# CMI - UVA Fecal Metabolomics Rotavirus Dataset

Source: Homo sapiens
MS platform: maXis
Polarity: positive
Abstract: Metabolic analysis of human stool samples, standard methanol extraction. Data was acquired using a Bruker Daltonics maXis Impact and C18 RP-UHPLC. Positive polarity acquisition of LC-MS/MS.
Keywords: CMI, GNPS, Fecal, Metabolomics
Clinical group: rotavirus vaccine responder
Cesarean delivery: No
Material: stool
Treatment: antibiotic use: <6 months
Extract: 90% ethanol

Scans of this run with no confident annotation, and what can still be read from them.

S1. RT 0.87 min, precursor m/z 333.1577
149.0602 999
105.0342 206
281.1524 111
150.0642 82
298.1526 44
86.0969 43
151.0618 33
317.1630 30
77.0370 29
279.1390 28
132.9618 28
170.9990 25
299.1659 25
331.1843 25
Ranked ion formulas (unconfirmed): C14H26N2O5P+, score 0.24.

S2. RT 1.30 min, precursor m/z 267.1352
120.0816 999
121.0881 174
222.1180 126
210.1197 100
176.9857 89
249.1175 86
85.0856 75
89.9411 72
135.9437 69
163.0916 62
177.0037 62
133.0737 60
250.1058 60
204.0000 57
Low-mass fragments fit 120.0816 C8H10N+. Ranked ion formulas (unconfirmed): C13H19N2O4+, score 0.16.

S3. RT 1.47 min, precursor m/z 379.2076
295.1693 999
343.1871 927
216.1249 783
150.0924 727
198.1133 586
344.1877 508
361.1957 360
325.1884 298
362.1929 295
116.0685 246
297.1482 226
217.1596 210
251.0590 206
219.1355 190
Best ion formula, uncertain: C16H31N2O8+. A better scan would help confirm this.

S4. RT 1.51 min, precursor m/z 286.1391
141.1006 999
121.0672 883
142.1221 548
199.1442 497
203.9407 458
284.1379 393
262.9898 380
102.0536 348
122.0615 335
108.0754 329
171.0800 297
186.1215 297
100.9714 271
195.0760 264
Precursor loses C3H9NO2 to 195.0760.

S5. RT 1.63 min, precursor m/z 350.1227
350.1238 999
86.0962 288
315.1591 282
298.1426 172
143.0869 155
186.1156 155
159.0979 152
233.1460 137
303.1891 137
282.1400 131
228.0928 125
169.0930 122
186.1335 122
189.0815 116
Low-mass fragments fit 86.0962 C5H12N+.

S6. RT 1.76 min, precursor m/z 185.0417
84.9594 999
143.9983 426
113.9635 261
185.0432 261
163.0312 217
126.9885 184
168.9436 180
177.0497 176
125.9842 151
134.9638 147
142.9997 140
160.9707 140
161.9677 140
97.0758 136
Unassigned.

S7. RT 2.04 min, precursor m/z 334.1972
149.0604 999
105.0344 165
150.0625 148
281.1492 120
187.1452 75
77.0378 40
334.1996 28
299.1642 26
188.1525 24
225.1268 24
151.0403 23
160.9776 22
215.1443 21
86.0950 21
Ranked ion formulas (unconfirmed): C16H33NO2PS+, score 0.22.

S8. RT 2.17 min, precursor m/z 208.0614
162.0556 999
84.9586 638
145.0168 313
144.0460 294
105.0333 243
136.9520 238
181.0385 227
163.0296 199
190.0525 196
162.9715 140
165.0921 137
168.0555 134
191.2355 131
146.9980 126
Best ion formula, uncertain: C10H10NO4+. Some main peaks are unassigned, so the spectrum may be mixed.

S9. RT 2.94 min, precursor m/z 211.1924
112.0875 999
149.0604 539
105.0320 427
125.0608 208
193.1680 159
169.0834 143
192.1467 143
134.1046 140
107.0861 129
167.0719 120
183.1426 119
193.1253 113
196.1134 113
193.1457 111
Unknown.

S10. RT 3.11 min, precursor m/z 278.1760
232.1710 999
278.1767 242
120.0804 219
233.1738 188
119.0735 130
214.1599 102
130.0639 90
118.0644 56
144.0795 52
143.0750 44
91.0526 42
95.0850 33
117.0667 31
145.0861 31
C16H24NO3+; most likely C16H23NO3 as [M+H]+. No structure assigned.

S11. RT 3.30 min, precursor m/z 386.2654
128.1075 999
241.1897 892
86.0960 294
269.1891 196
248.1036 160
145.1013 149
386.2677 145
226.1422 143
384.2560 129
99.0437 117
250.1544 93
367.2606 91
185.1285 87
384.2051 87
Best ion formula, uncertain: C19H36N3O5+.
Peak assignments: 86.0960 C5H12N+ | 99.0437 C5H7O2+ | 128.1075 C7H14NO+ | 145.1013 C11H13+ | 185.1285 C9H17N2O2+ | 269.1891 C17H23N3+• | 386.2677 precursor

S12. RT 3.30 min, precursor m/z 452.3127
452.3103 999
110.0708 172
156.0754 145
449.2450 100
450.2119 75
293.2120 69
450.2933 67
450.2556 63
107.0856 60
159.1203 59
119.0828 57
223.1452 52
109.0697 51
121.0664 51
Best ion formula, uncertain: C24H42N3O5+.

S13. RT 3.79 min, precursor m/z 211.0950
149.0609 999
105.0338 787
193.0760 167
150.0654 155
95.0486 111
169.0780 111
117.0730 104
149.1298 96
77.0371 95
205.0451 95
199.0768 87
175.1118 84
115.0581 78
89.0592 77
Low-mass fragments fit 89.0592 C4H9O2+.

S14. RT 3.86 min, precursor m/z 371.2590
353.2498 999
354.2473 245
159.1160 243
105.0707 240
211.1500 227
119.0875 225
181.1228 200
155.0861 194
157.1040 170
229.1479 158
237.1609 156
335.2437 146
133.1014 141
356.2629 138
The ion is C24H35O3+.

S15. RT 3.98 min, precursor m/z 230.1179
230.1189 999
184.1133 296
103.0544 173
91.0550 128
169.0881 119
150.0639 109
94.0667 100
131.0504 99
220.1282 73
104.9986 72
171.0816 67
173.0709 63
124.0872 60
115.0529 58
C14H16NO2+; most likely C14H15NO2 as [M+H]+. No structure assigned.

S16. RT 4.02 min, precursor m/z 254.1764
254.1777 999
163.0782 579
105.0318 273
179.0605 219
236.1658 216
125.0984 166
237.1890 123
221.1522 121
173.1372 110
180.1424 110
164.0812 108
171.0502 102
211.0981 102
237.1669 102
Precursor loses H2O to 236.1658.

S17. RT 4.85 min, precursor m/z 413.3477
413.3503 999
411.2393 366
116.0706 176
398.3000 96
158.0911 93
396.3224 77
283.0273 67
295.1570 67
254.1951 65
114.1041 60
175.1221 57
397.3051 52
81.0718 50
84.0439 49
Low-mass fragments fit 116.0706 C5H10NO2+, 84.0439 C4H6NO+.

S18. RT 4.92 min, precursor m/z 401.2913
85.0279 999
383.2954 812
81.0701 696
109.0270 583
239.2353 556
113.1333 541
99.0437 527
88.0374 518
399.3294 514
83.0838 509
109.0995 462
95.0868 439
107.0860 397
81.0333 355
Best ion formula, uncertain: C22H41O6+.

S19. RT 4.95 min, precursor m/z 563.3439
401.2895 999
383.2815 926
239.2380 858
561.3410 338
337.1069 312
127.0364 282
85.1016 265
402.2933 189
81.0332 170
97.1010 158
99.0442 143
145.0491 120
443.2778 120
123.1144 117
Best ion formula, uncertain: C28H51O11+.
Chance of each structure for C28H52O12 [M+H-H2O]+: CCCCCCCCCCCCCCCC(=O)OCC1OC(OC2(CO)OC(CO)C(O)C2O)C(O)C(O)C1O: 0.14 | CCCCCCCCCCCCCCCC(=O)OCC1OC(CO)(OC2OC(CO)C(O)C(O)C2O)C(O)C1O: 0.07 | alpha,alpha'-Trehalose 6-palmitate, CCCCCCCCCCCCCCCC(=O)OCC1OC(OC2OC(CO)C(O)C(O)C2O)C(O)C(O)C1O: 0.04 | CCCCCCCCCCCCCCCC(=O)OC1C(O)C(CO)OC1(CO)OC1OC(CO)C(O)C(O)C1O: 0.04 | something else: 0.71
Peak assignments: 81.0332 C5H5O+ | 85.1016 C6H13+ | 97.1010 C7H13+ | 99.0442 C5H7O2+ | 145.0491 C6H9O4+ | 239.2380 C16H31O+ | 401.2895 C22H41O6+ | 443.2778 C27H39O5+

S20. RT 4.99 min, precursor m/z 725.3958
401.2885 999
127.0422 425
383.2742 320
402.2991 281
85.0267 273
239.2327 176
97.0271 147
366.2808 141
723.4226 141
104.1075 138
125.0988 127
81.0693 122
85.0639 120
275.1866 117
Best ion formula, uncertain: C34H61O16+. A better scan would help confirm this.

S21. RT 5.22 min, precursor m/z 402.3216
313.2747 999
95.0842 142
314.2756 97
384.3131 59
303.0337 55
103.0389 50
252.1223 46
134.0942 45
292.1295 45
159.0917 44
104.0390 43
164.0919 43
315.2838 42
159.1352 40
Best ion formula, uncertain: C22H44NO5+.
Peak assignments: 103.0389 C4H7O3+ | 164.0919 C6H14NO4+ | 313.2747 C19H37O3+

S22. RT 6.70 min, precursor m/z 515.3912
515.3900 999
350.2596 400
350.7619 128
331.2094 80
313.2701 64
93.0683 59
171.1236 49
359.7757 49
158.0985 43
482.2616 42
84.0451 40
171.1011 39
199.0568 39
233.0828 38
Low-mass fragments fit 171.1236 C7H15N4O+, 84.0451 C4H6NO+.

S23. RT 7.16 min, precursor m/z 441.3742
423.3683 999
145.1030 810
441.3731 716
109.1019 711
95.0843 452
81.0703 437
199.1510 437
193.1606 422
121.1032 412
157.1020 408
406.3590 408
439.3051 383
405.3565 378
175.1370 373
The ion is C30H49O2+. Some main peaks are unassigned, so the spectrum may be mixed.

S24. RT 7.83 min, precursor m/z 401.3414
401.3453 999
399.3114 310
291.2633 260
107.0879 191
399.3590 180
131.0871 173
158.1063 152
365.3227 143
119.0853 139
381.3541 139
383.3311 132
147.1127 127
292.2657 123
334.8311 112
Precursor loses H2O to 383.3311. Low-mass fragments fit 147.1127 C6H15N2O2+, 119.0853 C9H11+.

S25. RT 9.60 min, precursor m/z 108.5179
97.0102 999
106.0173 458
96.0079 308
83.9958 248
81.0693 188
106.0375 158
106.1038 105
No annotation.
